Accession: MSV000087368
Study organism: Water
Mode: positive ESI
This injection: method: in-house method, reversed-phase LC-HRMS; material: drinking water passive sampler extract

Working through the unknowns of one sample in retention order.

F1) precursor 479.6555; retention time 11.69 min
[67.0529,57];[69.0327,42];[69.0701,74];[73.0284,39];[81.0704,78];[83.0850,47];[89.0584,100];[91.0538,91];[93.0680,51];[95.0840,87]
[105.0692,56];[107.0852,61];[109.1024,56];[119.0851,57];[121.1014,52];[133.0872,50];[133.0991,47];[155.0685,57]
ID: By mass alone: 121.1014 C9H13+, 119.0851 C9H11+, 107.0852 C8H11+, 91.0538 C7H7+, 81.0704 C6H9+, 73.0284 C3H5O2+, 69.0701 C5H9+.

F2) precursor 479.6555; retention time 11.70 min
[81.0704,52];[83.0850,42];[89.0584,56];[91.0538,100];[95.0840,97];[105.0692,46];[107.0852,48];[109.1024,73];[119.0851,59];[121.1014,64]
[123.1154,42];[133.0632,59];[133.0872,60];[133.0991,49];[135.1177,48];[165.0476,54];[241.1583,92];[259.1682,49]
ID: By mass alone: 121.1014 C9H13+, 119.0851 C9H11+, 107.0852 C8H11+, 91.0538 C7H7+, 81.0704 C6H9+.

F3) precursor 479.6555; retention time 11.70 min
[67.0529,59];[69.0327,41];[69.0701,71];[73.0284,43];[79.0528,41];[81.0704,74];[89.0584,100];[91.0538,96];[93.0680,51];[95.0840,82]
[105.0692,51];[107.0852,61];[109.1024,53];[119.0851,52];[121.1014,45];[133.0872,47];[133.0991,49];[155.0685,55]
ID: By mass alone: 121.1014 C9H13+, 119.0851 C9H11+, 107.0852 C8H11+, 91.0538 C7H7+, 81.0704 C6H9+, 73.0284 C3H5O2+, 69.0701 C5H9+.
